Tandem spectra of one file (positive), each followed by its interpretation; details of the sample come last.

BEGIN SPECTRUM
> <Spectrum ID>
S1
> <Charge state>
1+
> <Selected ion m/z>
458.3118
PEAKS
  83.0858 399 (C6H11+)
  89.0599 491
  93.0701 161 (C7H9+)
  105.0547 287 (C4H9O3+)
  107.0859 156 (C8H11+)
  121.0650 502 (C8H9O+)
  121.1011 190 (C9H13+)
  133.0861 355
  163.1485 252 (C12H19+)
  165.0913 365 (C10H13O2+)
  173.1326 207 (C13H17+)
  187.1333 283 (C10H19O3+)
  191.1432 490 (C13H19O+)
  201.1277 186 (C14H17O+)
  219.1385 999 (C14H19O2+)
  255.1602 167 (C14H23O4+)
  277.2154 164 (C18H29O2+)
  315.1807 885 (C16H27O6+)
  391.2482 234 (C23H35O5+)
  426.3741 513
  427.3059 298
  440.3902 197
END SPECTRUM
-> C24H44NO7+; most likely C24H40O7 as [M+NH4]+. No structure assigned. Observed at 624 s.

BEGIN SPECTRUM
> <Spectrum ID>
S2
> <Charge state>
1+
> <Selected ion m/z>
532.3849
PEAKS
  87.0443 121 (C4H7O2+)
  89.0599 999
  93.0701 56 (C7H9+)
  121.0650 461 (C8H9O+)
  131.0707 39
  133.0861 781
  147.0807 153 (C10H11O+)
  149.0968 45 (C10H13O+)
  163.1125 42 (C11H15O+)
  165.0914 350 (C10H13O2+)
  177.1127 242
  191.1069 40 (C12H15O2+)
  209.1175 155 (C12H17O3+)
  221.1385 43
  233.1904 360 (C16H25O+ (*CCOc1ccc(C(C)(C)CC(C)(C)C)cc1))
  277.2164 469 (C18H29O2+ (*CCOCCOc1ccc(C(C)(C)CC(C)(C)C)cc1))
  315.1808 41 (C16H27O6+)
  321.2424 125
  359.2071 43 (C18H31O7+)
  403.2334 374 (C20H35O8+ (*c1ccc(OCCOCCOCCOCCOCCOCCOCCO)cc1))
  515.3583 355 (C28H51O8+)
  532.3807 54 (C28H54NO8+ precursor)
END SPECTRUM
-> [M+NH4]+ of C28H50O8, probably CC(C)(C)CC(C)(C)c1ccc(OCCOCCOCCOCCOCCOCCOCCO)cc1. Class: Benzene and substituted derivatives. Observed at 624 s.
Ranked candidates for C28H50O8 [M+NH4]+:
CC(C)(C)CC(C)(C)c1ccc(OCCOCCOCCOCCOCCOCCOCCO)cc1 0.74
something else 0.26

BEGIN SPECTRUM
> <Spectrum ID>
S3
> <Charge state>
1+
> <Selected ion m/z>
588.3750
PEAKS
  113.0598 116 (C6H9O2+)
  151.1119 127 (C10H15O+)
  191.1433 309 (C13H19O+)
  219.1385 596 (C14H19O2+)
  237.1485 140 (C14H21O3+)
  251.1644 173 (C15H23O3+)
  259.1694 196 (C17H23O2+)
  291.1956 158 (C18H27O3+)
  319.1908 188 (C19H27O4+)
  341.2480 120
  351.2280 125
  369.2432 261
  387.2539 196
  397.2382 160
  401.2693 154
  415.2483 158
  419.2798 292
  429.2641 300
  447.2748 999
  479.3011 624 (C27H43O7+)
  511.3274 205 (C28H47O8+)
  539.3221 162 (C29H47O9+)
END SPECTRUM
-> Best ion formula, uncertain: C30H54NO10+. Observed at 624 s.

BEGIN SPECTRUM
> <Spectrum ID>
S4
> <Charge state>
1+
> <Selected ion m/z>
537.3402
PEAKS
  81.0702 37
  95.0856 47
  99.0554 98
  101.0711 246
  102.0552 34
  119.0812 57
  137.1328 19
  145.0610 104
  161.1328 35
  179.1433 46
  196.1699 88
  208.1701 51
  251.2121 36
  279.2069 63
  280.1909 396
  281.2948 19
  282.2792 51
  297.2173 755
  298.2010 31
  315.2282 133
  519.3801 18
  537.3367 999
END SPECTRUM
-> Best ion formula, uncertain: C28H50NaO8+. This scan alone may not settle the call. Observed at 625 s.

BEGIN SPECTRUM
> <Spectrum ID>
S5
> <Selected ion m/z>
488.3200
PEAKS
  89.0598 647 (C4H9O2+)
  121.0649 383 (C8H9O+)
  133.0861 456 (C6H13O3+)
  149.0963 145 (C10H13O+)
  151.1119 139 (C10H15O+)
  165.0913 327 (C10H13O2+)
  233.1902 198 (C16H25O+)
  273.2214 282
  277.2162 266 (C18H29O2+)
  283.2057 267
  301.2161 800
  319.2270 999
  329.2115 374
  347.2223 881
  351.2535 497 (C21H35O4+)
  359.2070 452 (C18H31O7+)
  361.2379 221 (C22H33O4+)
  379.2485 512 (C22H35O5+)
  407.2437 143 (C23H35O6+)
  411.2746 522 (C23H39O6+)
  439.2697 506 (C24H39O7+)
  471.3329 217
END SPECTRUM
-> C25H46NO8+; most likely C25H42O8 as [M+NH4]+. No structure assigned. Observed at 625 s.

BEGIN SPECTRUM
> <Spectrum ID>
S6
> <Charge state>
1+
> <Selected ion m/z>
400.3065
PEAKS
  89.0599 421
  93.0700 66 (C7H9+)
  121.0649 583 (C8H9O+)
  133.0861 213
  147.0807 55 (C10H11O+)
  165.0913 406 (C10H13O2+)
  177.1125 57
  183.1019 38
  199.0732 21
  209.1176 108 (C12H17O3+)
  227.1282 24
  233.1904 54
  271.1542 999 (C14H23O5+ (*c1ccc(OCCOCCOCCOCCO)cc1))
  277.2163 49
  383.2799 83 (C22H39O5+)
END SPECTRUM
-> [M+NH4]+ of C22H38O5, probably Triton X-45(n=4), CC(C)(C)CC(C)(C)c1ccc(OCCOCCOCCOCCO)cc1. Class: Benzene and substituted derivatives. Observed at 625 s.
Ranked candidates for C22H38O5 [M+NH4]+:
Triton X-45(n=4), CC(C)(C)CC(C)(C)c1ccc(OCCOCCOCCOCCO)cc1 0.79
something else 0.21

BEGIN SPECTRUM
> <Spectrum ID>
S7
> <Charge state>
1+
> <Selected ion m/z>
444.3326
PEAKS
  87.0443 27
  89.0599 659
  93.0700 64 (C7H9+)
  119.0492 20
  121.0650 676 (C8H9O+)
  133.0862 531
  147.0808 96 (C10H11O+)
  165.0914 449 (C10H13O2+)
  177.1129 86
  209.1176 185 (C12H17O3+)
  227.1282 51 (C12H19O4+)
  233.1904 176 (C16H25O+ (*CCOc1ccc(C(C)(C)CC(C)(C)C)cc1))
  271.1540 35
  277.2163 177
  315.1806 999 (C16H27O6+ (*c1ccc(OCCOCCOCCOCCOCCO)cc1))
  321.2431 25
  427.3063 254 (C24H43O6+)
END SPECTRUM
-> [M+NH4]+ of C24H42O6, probably CC(C)(C)CC(C)(C)c1ccc(OCCOCCOCCOCCOCCO)cc1. Observed at 625 s.
Ranked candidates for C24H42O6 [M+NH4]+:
CC(C)(C)CC(C)(C)c1ccc(OCCOCCOCCOCCOCCO)cc1 0.77
something else 0.23

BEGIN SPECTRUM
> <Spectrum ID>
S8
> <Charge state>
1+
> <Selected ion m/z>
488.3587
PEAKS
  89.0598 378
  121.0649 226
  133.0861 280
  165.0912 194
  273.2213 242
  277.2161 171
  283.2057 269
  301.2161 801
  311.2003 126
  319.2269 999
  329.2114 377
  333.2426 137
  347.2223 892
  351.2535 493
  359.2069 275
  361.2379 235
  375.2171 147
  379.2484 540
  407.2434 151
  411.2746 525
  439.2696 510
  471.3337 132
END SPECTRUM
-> The ion is C26H50NO7+. This scan alone may not settle the call. Some main peaks are unassigned, so the spectrum may be mixed. Observed at 625 s.

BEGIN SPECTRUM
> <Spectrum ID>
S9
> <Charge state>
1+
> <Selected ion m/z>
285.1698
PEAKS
  81.0702 60 (C6H9+)
  83.0858 473 (C6H11+)
  95.0857 74 (C7H11+)
  101.0599 223 (C5H9O2+)
  109.1014 88 (C8H13+)
  111.0806 127 (C7H11O+)
  113.0598 589 (C6H9O2+)
  121.1013 54 (C9H13+)
  123.0806 53 (C8H11O+)
  129.0911 165 (C7H13O2+)
  133.1013 96 (C10H13+)
  135.1170 100 (C10H15+)
  137.0963 81 (C9H13O+)
  143.1069 279 (C8H15O2+)
  147.1170 143 (C11H15+)
  151.1120 60 (C10H15O+)
  175.1484 285 (C13H19+)
  177.1277 61 (C12H17O+)
  193.1590 504 (C13H21O+)
  203.1435 119 (C14H19O+)
  221.1541 999 (C14H21O2+)
  253.1801 56
END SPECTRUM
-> C15H25O5+; most likely C15H24O5 as [M+H]+. No structure assigned. Observed at 627 s.

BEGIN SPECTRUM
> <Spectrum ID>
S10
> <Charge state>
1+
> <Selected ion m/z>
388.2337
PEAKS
  81.0702 220 (C6H9+)
  83.0858 97 (C6H11+)
  95.0856 83 (C7H11+)
  101.0599 908 (C5H9O2+)
  109.1013 78 (C8H13+)
  123.1169 63 (C9H15+)
  131.0705 86 (C6H11O3+)
  151.1122 76 (C10H15O+)
  158.1179 87 (C8H16NO2+)
  169.1227 146 (C10H17O2+)
  229.1603 92 (C16H21O+)
  247.1696 121 (C16H23O2+)
  253.1438 332 (C14H21O4+)
  257.1537 107 (C17H21O2+)
  261.1852 109 (C17H25O2+)
  275.1644 125 (C17H23O3+)
  279.1955 100 (C17H27O3+)
  285.1698 999 (C15H25O5+)
  289.1801 124 (C18H25O3+)
  307.1903 252 (C18H27O4+)
  339.2174 94
  370.3474 86
END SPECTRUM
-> C19H34NO7+; most likely C19H30O7 as [M+NH4]+. No structure assigned. Class: Carboxylic acids and derivatives. Observed at 628 s.

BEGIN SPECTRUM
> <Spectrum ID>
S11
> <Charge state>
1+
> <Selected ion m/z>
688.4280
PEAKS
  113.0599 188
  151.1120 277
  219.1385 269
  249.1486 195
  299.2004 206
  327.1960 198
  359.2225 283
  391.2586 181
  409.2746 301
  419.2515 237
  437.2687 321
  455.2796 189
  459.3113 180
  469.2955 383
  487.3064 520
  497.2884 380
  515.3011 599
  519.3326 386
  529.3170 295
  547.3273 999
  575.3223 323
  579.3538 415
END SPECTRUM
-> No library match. Formula: undetermined. Observed at 632 s.

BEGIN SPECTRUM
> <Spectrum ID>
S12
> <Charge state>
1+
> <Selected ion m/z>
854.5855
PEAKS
  85.1015 148 (C6H13+)
  87.0443 357 (C4H7O2+)
  89.0600 999 (C4H9O2+)
  117.0914 35
  121.0652 160 (C8H9O+)
  131.0707 105 (C6H11O3+)
  133.0862 648 (C6H13O3+)
  135.0807 52 (C9H11O+)
  147.0806 102 (C10H11O+)
  149.0965 91 (C10H13O+)
  163.1124 43 (C11H15O+)
  165.0911 61 (C10H13O2+)
  175.0976 67 (C8H15O4+)
  177.1129 174 (C8H17O4+)
  193.1223 34
  221.1385 33
  235.1338 34
  247.2058 206 (C17H27O+)
  284.3316 180 (C19H42N+)
  291.2321 269 (C19H31O2+)
  335.2575 36
  447.3469 64 (C28H47O4+)
END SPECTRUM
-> Tentatively CCCCCCCCCc1ccc(OCCOCCOCCOCCOCCOCCOCCOCCOCCOCCOCCOCCOCCOCCO)cc1 or a related isomer (C43H80O15, [M+NH4]+). Observed at 635 s.
Ranked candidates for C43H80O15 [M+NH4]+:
CCCCCCCCCc1ccc(OCCOCCOCCOCCOCCOCCOCCOCCOCCOCCOCCOCCOCCOCCO)cc1 0.33
CCC(C)CCC(CC)c1ccc(OCCOCCOCCOCCOCCOCCOCCOCCOCCOCCOCCOCCOCCOCCO)cc1 0.06
CCCCCCC(C)(C)c1ccc(OCCOCCOCCOCCOCCOCCOCCOCCOCCOCCOCCOCCOCCOCCO)cc1 0.04
something else 0.57

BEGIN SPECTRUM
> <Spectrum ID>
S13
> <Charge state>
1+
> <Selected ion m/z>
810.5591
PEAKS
  85.1014 197 (C6H13+)
  87.0443 295 (C4H7O2+)
  89.0599 999 (C4H9O2+)
  117.0911 36
  121.0650 131 (C8H9O+)
  131.0705 97 (C6H11O3+)
  133.0861 634 (C6H13O3+)
  135.0806 41 (C9H11O+)
  147.0807 108 (C10H11O+)
  149.0962 67 (C10H13O+)
  163.1121 43 (C11H15O+)
  165.0914 58 (C10H13O2+)
  175.0971 64 (C8H15O4+)
  177.1125 170 (C8H17O4+)
  191.1069 40
  193.1223 37
  247.2060 219 (C17H27O+)
  273.2219 39
  291.2318 286 (C19H31O2+)
  335.2587 36
  447.3470 45
  810.5615 31 (C41H80NO14+ precursor)
END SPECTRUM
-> Tentatively CCCCCCCCCc1ccc(OCCOCCOCCOCCOCCOCCOCCOCCOCCOCCOCCOCCOCCO)cc1 or a related isomer (C41H76O14, [M+NH4]+). Class: Phenol ethers. Observed at 635 s.
Ranked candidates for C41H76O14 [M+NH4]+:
CCCCCCCCCc1ccc(OCCOCCOCCOCCOCCOCCOCCOCCOCCOCCOCCOCCOCCO)cc1 0.23
CCCCCCC(C)(C)c1ccc(OCCOCCOCCOCCOCCOCCOCCOCCOCCOCCOCCOCCOCCO)cc1 0.05
CCC(C)CCC(CC)c1ccc(OCCOCCOCCOCCOCCOCCOCCOCCOCCOCCOCCOCCOCCO)cc1 0.05
CCCCCC(C)(CC)c1ccc(OCCOCCOCCOCCOCCOCCOCCOCCOCCOCCOCCOCCOCCO)cc1 0.03
something else 0.64

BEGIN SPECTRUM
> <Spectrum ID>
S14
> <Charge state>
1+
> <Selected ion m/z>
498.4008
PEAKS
  83.0858 21
  85.1014 209 (C6H13+)
  87.0443 36
  89.0599 999 (C4H9O2+)
  97.1014 40 (C7H13+)
  99.1169 33
  117.0911 54 (C6H13O2+)
  133.0861 561 (C6H13O3+)
  155.1796 32
  177.1124 172 (C8H17O4+)
  199.2058 24
  221.1387 33
  243.2322 78 (C15H31O2+)
  283.1750 22
  287.2581 47
  327.2016 76 (C14H31O8+)
  481.3742 115 (C25H53O8+)
END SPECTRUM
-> Tentatively CCCCCCCCCCCOCCOCCOCCOCCOCCOCCOCCO or a related isomer (C25H52O8, [M+NH4]+). Class: Organooxygen compounds. Observed at 636 s.
Ranked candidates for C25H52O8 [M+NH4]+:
CCCCCCCCCCCOCCOCCOCCOCCOCCOCCOCCO 0.56
something else 0.44

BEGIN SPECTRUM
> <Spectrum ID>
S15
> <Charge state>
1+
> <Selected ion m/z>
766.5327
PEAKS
  85.1014 190 (C6H13+)
  87.0443 309 (C4H7O2+)
  89.0599 999 (C4H9O2+)
  121.0650 135 (C8H9O+)
  131.0705 86 (C6H11O3+)
  133.0862 725 (C6H13O3+)
  135.0806 46 (C9H11O+)
  147.0807 116 (C10H11O+)
  149.0963 81 (C10H13O+)
  163.1120 42 (C11H15O+)
  165.0913 68 (C10H13O2+)
  175.0973 62 (C8H15O4+)
  177.1126 205 (C8H17O4+)
  191.1073 42 (C12H15O2+)
  193.1224 36
  247.2061 255 (C17H27O+)
  273.2212 36
  291.2320 324 (C19H31O2+)
  335.2585 39
  447.3488 56
  749.5037 35
  766.5255 53 (C39H76NO13+ precursor)
END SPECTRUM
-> Tentatively CCCCCCCCCc1ccc(OCCOCCOCCOCCOCCOCCOCCOCCOCCOCCOCCOCCO)cc1 or a related isomer (C39H72O13, [M+NH4]+). Observed at 636 s.
Ranked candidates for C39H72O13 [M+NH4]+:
CCCCCCCCCc1ccc(OCCOCCOCCOCCOCCOCCOCCOCCOCCOCCOCCOCCO)cc1 0.33
CCCCCCC(C)(C)c1ccc(OCCOCCOCCOCCOCCOCCOCCOCCOCCOCCOCCOCCO)cc1 0.04
something else 0.63

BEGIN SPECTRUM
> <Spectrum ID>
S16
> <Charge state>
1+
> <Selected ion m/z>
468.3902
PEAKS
  83.0858 33
  85.1014 316 (C6H13+)
  87.0443 26
  89.0599 999
  97.1014 55 (C7H13+)
  99.1170 48 (C7H15+)
  111.1170 55 (C8H15+)
  113.1325 22
  117.0912 31
  133.0862 708
  177.1125 237
  195.1231 44 (C8H19O5+)
  221.1387 30
  239.1492 38
  257.2478 44 (C16H33O2+)
  283.1753 305 (C12H27O7+)
  301.2739 36
  447.3481 42
  451.3638 295 (C24H51O7+)
END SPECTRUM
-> C24H54NO7+; most likely C24H50O7 as [M+NH4]+. No structure assigned. Class: Organooxygen compounds. Observed at 636 s.
Ranked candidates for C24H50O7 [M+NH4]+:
Hexaethylene glycol monododecyl ether, CCCCCCCCCCCCOCCOCCOCCOCCOCCOCCO 0.38
CCCCCCCCCCC(C)OCCOCCOCCOCCOCCOCCO (in silico) 0.05
something else 0.57

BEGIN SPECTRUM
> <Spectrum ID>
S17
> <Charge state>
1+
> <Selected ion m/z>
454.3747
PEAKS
  85.1014 198 (C6H13+)
  87.0443 27
  89.0599 999 (C4H9O2+)
  97.1013 35
  99.1169 30
  117.0911 31
  133.0861 520 (C6H13O3+)
  155.1796 29
  177.1124 160 (C8H17O4+)
  195.1230 25
  199.2059 22
  239.1493 23
  243.2322 85 (C15H31O2+)
  283.1752 130 (C12H27O7+)
  287.2583 30
  437.3480 174 (C23H49O7+)
END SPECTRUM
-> Tentatively CCCCCCCCCCCOCCOCCOCCOCCOCCOCCO or a related isomer (C23H48O7, [M+NH4]+). Class: Organooxygen compounds. Observed at 637 s.
Ranked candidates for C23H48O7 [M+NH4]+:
CCCCCCCCCCCOCCOCCOCCOCCOCCOCCO 0.66
something else 0.34

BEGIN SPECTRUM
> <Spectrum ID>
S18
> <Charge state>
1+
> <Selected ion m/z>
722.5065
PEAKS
  85.1014 195 (C6H13+)
  87.0443 257 (C4H7O2+)
  89.0599 999 (C4H9O2+)
  121.0650 157 (C8H9O+)
  131.0705 96 (C6H11O3+)
  133.0862 665 (C6H13O3+)
  135.0809 47 (C9H11O+)
  147.0807 104 (C10H11O+)
  149.0965 77 (C10H13O+)
  163.1121 43 (C11H15O+)
  165.0913 83 (C10H13O2+)
  175.0968 49 (C8H15O4+)
  177.1126 188 (C8H17O4+)
  191.1069 42 (C12H15O2+)
  193.1227 34
  247.2060 225 (C17H27O+)
  273.2219 38
  291.2319 320 (C19H31O2+)
  335.2581 53 (C21H35O3+)
  447.3470 36
  705.4811 40 (C37H69O12+)
  722.5008 48 (C37H72NO12+ precursor)
END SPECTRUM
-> Tentatively CCCCCCCCCc1ccc(OCCOCCOCCOCCOCCOCCOCCOCCOCCOCCOCCO)cc1 or a related isomer (C37H68O12, [M+NH4]+). Class: Phenol ethers. Observed at 637 s.
Ranked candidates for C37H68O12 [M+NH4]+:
CCCCCCCCCc1ccc(OCCOCCOCCOCCOCCOCCOCCOCCOCCOCCOCCO)cc1 0.34
CCCCCCC(C)(C)c1ccc(OCCOCCOCCOCCOCCOCCOCCOCCOCCOCCOCCO)cc1 0.09
CCC(C)CCC(CC)c1ccc(OCCOCCOCCOCCOCCOCCOCCOCCOCCOCCOCCO)cc1 0.04
something else 0.53

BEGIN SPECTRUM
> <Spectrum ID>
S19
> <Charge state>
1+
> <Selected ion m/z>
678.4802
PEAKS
  85.1014 197 (C6H13+)
  87.0443 236 (C4H7O2+)
  89.0599 999 (C4H9O2+)
  121.0649 180 (C8H9O+)
  131.0706 83 (C6H11O3+)
  133.0862 708 (C6H13O3+)
  135.0807 48 (C9H11O+)
  147.0807 119 (C10H11O+)
  149.0963 67 (C10H13O+)
  163.1121 44 (C11H15O+)
  165.0913 101 (C10H13O2+)
  175.0968 44 (C8H15O4+)
  177.1126 205 (C8H17O4+)
  191.1069 36
  209.1179 39
  247.2060 250 (C17H27O+)
  273.2218 36
  291.2319 344 (C19H31O2+)
  335.2584 68 (C21H35O3+)
  447.3474 53
  661.4537 70 (C35H65O11+)
  678.4880 44
END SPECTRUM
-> Tentatively CCCCCCCCCc1ccc(OCCOCCOCCOCCOCCOCCOCCOCCOCCOCCO)cc1 or a related isomer (C35H64O11, [M+NH4]+). Observed at 638 s.
Ranked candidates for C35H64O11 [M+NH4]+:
CCCCCCCCCc1ccc(OCCOCCOCCOCCOCCOCCOCCOCCOCCOCCO)cc1 0.18
CCCCCCC(C)(C)c1ccc(OCCOCCOCCOCCOCCOCCOCCOCCOCCOCCO)cc1 0.14
CC(C)CC(C)CC(C)c1ccc(OCCOCCOCCOCCOCCOCCOCCOCCOCCOCCO)cc1 0.06
something else 0.62

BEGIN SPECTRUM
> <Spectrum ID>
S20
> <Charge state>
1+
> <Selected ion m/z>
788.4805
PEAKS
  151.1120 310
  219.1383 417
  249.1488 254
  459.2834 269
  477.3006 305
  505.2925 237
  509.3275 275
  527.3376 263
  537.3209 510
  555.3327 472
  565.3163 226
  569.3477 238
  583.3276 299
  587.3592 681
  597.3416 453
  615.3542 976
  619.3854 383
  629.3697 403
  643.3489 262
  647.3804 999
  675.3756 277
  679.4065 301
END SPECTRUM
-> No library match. Formula: undetermined. Observed at 639 s.

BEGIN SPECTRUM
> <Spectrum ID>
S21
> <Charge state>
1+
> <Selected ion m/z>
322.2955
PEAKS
  85.1014 176 (C6H13+)
  89.0599 999
  97.1013 21
  99.1170 22
  107.0704 59 (C4H11O3+)
  133.0861 281
  151.0967 772 (C6H15O4+)
  243.2322 24
  305.2687 208 (C17H37O4+)
END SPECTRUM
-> Tentatively 2-[2-(2-undecoxyethoxy)ethoxy]ethanol, CCCCCCCCCCCOCCOCCOCCO or a related isomer (C17H36O4, [M+NH4]+). Class: Organooxygen compounds. Observed at 640 s.
Ranked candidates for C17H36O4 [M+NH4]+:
2-[2-(2-undecoxyethoxy)ethoxy]ethanol, CCCCCCCCCCCOCCOCCOCCO 0.69
2-[2-[2-(9-methyldecoxy)ethoxy]ethoxy]ethanol, CC(C)CCCCCCCCOCCOCCOCCO 0.07
something else 0.24

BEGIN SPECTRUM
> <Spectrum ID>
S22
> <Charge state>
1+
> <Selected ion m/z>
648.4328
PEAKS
  81.0701 82 (C6H9+)
  83.0856 93 (C6H11+)
  87.0442 103 (C4H7O2+)
  89.0601 104 (C4H9O2+)
  95.0854 39
  105.0546 75 (C4H9O3+)
  107.0856 73 (C8H11+)
  109.1012 42 (C8H13+)
  117.0548 999 (C5H9O3+)
  121.0649 102 (C8H9O+)
  133.0860 49 (C6H13O3+)
  135.1170 47 (C10H15+)
  139.0758 40
  147.0808 84 (C10H11O+)
  149.0962 40
  161.0812 109 (C7H13O4+)
  165.0914 112 (C10H13O2+)
  191.1074 47 (C12H15O2+)
  209.1168 39
  233.1905 105 (C16H25O+)
  277.2159 122 (C18H29O2+)
  447.3474 47
END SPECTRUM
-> Tentatively CCCCCCCCc1ccc(OCCOCCOCCOCCOCCOCCOCCOCCOCC(=O)OC)cc1 or a related isomer (C33H58O11, [M+NH4]+). Observed at 640 s.
Ranked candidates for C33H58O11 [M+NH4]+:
CCCCCCCCc1ccc(OCCOCCOCCOCCOCCOCCOCCOCCOCC(=O)OC)cc1 0.18
CCCCCCCCc1ccc(OCCOCCOCCOCCOCCOCCOCCOCCOCCC(=O)O)cc1 0.05
something else 0.77

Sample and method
Source given for the study: environmental samples
Mass spectrometer: Q Exactive
Setting: coral reef, Moorea
Material: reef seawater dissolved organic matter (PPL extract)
Extract: solid-phase extraction (PPL)
Dataset: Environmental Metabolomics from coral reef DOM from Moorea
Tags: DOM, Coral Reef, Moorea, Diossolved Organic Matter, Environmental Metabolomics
